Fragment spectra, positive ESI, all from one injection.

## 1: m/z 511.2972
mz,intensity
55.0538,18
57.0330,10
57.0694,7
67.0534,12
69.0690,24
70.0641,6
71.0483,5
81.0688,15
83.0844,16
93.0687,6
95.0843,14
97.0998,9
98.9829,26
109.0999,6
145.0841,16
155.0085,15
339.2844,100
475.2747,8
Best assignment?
Low-mass fragments fit 57.0694 C4H9+, 57.0330 C3H5O+, 55.0538 C4H7+. Formula: undetermined. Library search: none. It comes off at 516 s.

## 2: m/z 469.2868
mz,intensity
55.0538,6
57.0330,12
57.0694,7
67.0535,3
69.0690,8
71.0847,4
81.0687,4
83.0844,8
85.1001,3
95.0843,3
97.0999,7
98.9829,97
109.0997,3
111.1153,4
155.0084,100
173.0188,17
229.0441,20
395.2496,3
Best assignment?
Low-mass fragments fit 57.0694 C4H9+, 57.0330 C3H5O+, 55.0538 C4H7+. Formula: undetermined. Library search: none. It comes off at 516 s.

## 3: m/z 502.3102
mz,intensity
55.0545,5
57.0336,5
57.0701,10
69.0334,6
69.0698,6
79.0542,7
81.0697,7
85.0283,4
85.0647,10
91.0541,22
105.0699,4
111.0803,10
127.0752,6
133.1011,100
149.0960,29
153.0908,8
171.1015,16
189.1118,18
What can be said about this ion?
Candidate ion formulas, none certain: C29H45NO4P+, score 0.76. The first would be C29H44NO4P as [M+H]+. Assuming C29H45NO4P+: fragments: 149.0960 C10H13O+, 133.1011 C10H13+, 111.0803 C7H11O+, 105.0699 C8H9+, 91.0541 C7H7+, 85.0647 C5H9O+, 81.0697 C6H9+, 79.0542 C6H7+, 69.0698 C5H9+, 69.0334 C4H5O+, 57.0701 C4H9+, 57.0336 C3H5O+, 55.0545 C4H7+. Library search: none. It comes off at 521 s.

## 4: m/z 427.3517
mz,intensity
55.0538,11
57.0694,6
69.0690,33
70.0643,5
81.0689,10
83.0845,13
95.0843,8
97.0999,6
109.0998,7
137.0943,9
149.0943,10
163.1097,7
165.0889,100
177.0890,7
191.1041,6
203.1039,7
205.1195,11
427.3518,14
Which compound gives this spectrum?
Low-mass fragments fit 57.0694 C4H9+, 55.0538 C4H7+. Formula: undetermined. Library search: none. It comes off at 517 s.

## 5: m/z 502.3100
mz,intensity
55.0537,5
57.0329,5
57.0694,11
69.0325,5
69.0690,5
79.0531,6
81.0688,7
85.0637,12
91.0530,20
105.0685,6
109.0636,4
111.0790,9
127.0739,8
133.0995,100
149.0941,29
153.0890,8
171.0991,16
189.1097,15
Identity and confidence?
Low-mass fragments fit 57.0694 C4H9+, 57.0329 C3H5O+. Formula: undetermined. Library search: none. It comes off at 517 s.

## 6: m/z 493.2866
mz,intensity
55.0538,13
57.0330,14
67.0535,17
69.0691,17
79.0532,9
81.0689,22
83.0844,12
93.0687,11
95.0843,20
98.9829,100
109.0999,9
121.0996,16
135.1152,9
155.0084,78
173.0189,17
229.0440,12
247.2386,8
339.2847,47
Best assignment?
Low-mass fragments fit 57.0330 C3H5O+, 55.0538 C4H7+. Formula: undetermined. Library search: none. It comes off at 517 s.

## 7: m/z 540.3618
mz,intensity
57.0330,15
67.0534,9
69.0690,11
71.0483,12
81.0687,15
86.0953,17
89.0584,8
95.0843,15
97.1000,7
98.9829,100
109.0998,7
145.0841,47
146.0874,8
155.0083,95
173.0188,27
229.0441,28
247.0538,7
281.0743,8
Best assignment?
Low-mass fragments fit 57.0330 C3H5O+. Formula: undetermined. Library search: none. It comes off at 519 s.

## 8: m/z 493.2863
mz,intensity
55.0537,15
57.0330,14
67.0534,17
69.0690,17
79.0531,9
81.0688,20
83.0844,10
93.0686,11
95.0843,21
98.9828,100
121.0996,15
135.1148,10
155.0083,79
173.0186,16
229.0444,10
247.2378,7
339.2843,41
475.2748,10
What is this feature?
Low-mass fragments fit 57.0330 C3H5O+, 55.0537 C4H7+. Formula: undetermined. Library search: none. It comes off at 513 s.

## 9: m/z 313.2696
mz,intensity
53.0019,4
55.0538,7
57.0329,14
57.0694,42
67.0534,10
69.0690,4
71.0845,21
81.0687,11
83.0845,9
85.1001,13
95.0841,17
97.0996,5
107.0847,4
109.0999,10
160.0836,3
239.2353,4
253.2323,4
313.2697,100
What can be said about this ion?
Low-mass fragments fit 57.0694 C4H9+, 57.0329 C3H5O+, 55.0538 C4H7+. Formula: undetermined. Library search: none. It comes off at 513 s.

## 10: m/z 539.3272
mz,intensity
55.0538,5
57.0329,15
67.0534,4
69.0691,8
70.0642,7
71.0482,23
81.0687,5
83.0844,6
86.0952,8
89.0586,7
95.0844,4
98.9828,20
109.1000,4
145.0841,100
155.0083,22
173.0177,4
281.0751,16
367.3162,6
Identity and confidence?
Low-mass fragments fit 57.0329 C3H5O+, 55.0538 C4H7+. Formula: undetermined. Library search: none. It comes off at 519 s.

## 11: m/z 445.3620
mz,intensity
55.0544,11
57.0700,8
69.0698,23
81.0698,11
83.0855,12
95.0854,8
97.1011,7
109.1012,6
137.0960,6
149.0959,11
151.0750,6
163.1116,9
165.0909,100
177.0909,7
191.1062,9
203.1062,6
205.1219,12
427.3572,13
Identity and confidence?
Low-mass fragments fit 109.1012 C8H13+, 97.1011 C7H13+, 95.0854 C7H11+, 83.0855 C6H11+, 81.0698 C6H9+, 69.0698 C5H9+, 57.0700 C4H9+, 55.0544 C4H7+. Formula: undetermined. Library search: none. It comes off at 521 s.

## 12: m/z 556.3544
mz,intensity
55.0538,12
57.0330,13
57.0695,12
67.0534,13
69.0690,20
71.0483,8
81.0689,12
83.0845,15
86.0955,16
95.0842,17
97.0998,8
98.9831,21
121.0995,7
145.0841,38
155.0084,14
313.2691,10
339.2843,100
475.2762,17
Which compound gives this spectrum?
Low-mass fragments fit 57.0695 C4H9+, 57.0330 C3H5O+, 55.0538 C4H7+. Formula: undetermined. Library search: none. It comes off at 515 s.

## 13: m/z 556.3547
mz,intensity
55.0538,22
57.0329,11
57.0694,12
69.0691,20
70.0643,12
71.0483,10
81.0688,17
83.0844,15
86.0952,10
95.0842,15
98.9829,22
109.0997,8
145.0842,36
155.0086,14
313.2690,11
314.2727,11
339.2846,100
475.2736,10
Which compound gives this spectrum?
Low-mass fragments fit 57.0694 C4H9+, 57.0329 C3H5O+, 55.0538 C4H7+. Formula: undetermined. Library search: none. It comes off at 519 s.

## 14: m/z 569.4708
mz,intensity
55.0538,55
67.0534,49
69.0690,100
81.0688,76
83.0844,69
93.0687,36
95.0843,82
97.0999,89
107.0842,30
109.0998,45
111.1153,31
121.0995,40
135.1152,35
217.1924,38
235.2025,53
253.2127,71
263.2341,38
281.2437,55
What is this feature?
Low-mass fragments fit 55.0538 C4H7+. Formula: undetermined. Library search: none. It comes off at 516 s.

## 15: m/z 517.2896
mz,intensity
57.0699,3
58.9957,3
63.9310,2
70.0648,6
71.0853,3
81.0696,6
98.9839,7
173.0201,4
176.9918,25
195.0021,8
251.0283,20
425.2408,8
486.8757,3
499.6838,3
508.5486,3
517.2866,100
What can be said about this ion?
Low-mass fragments fit 81.0696 C6H9+, 71.0853 C5H11+, 70.0648 C4H8N+, 57.0699 C4H9+. Formula: undetermined. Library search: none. It comes off at 522 s.

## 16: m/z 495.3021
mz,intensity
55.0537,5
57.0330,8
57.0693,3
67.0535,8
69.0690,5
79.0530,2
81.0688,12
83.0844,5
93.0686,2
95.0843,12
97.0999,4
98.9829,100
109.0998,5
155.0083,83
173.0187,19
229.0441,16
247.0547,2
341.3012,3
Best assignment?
Low-mass fragments fit 57.0330 C3H5O+, 55.0537 C4H7+. Formula: undetermined. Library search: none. It comes off at 516 s.

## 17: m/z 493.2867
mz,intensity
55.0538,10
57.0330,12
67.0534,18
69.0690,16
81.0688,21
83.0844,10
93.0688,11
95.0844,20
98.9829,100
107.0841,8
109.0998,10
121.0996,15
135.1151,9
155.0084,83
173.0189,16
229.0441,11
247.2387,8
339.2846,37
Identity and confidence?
Low-mass fragments fit 57.0330 C3H5O+, 55.0538 C4H7+. Formula: undetermined. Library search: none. It comes off at 521 s.

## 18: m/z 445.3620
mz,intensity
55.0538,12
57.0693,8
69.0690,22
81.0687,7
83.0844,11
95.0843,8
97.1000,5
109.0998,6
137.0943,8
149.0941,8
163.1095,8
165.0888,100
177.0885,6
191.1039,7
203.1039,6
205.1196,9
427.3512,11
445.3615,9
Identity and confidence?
Mass differences fit H2O to 427.3512. Low-mass fragments fit 57.0693 C4H9+, 55.0538 C4H7+. Formula: undetermined. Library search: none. It comes off at 517 s.

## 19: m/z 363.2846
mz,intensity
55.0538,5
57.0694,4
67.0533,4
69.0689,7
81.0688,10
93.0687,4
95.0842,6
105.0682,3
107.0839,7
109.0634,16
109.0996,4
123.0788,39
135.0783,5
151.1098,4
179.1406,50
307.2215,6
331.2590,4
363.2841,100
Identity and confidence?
Mass differences fit C4H8 to 307.2215. Low-mass fragments fit 57.0694 C4H9+, 55.0538 C4H7+. Formula: undetermined. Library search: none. It comes off at 520 s.

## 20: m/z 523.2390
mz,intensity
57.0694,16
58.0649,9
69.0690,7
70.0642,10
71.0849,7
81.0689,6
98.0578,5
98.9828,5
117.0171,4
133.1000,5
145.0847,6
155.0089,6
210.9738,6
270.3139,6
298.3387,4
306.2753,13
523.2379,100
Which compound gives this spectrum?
Low-mass fragments fit 71.0849 C5H11+, 58.0649 C3H8N+, 57.0694 C4H9+. Formula: undetermined. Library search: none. It comes off at 517 s.

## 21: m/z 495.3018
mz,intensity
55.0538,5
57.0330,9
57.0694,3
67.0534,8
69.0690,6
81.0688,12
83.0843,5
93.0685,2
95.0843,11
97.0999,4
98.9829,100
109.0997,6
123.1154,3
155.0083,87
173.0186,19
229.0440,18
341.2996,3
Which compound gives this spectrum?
Low-mass fragments fit 57.0330 C3H5O+, 55.0538 C4H7+. Formula: undetermined. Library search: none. It comes off at 513 s.

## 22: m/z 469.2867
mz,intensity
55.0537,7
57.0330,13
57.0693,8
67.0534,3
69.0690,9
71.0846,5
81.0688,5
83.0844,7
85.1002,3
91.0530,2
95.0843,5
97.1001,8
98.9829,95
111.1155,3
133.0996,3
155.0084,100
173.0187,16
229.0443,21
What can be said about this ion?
Ion formula probably C22H44O8P+. What was isolated is the M+2 isotope of that ion. It comes off at 520 s.

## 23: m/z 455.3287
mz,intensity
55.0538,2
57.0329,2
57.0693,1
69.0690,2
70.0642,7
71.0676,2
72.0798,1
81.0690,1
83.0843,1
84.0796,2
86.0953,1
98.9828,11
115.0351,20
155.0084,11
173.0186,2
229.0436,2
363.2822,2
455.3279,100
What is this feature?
Low-mass fragments fit 57.0693 C4H9+, 57.0329 C3H5O+, 55.0538 C4H7+. Formula: undetermined. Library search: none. It comes off at 518 s.

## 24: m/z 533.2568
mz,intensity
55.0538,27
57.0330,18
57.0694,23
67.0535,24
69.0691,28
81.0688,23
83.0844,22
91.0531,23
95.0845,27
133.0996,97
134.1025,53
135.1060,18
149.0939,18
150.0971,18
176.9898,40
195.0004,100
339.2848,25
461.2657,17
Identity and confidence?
Low-mass fragments fit 57.0694 C4H9+, 57.0330 C3H5O+, 55.0538 C4H7+. Formula: undetermined. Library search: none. It comes off at 516 s.

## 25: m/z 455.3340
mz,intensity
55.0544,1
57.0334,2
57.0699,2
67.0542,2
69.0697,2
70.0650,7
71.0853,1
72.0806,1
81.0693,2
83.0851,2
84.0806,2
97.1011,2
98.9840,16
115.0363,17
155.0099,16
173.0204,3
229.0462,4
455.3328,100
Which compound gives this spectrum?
Low-mass fragments fit 97.1011 C7H13+, 84.0806 C5H10N+, 83.0851 C6H11+, 81.0693 C6H9+, 72.0806 C4H10N+, 71.0853 C5H11+, 70.0650 C4H8N+, 69.0697 C5H9+, 67.0542 C5H7+, 57.0699 C4H9+, 57.0334 C3H5O+, 55.0544 C4H7+. Formula: undetermined. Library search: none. It comes off at 522 s.

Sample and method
Species: Mus musculus
Instrument: Q Exactive
Study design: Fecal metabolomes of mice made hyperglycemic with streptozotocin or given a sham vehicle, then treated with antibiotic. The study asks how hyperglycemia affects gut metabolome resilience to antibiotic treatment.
Strain: C57BL/6J
Method: Q Exactive
Material: feces
Project: Hyperglycemic Gut Antibiotic Resilience
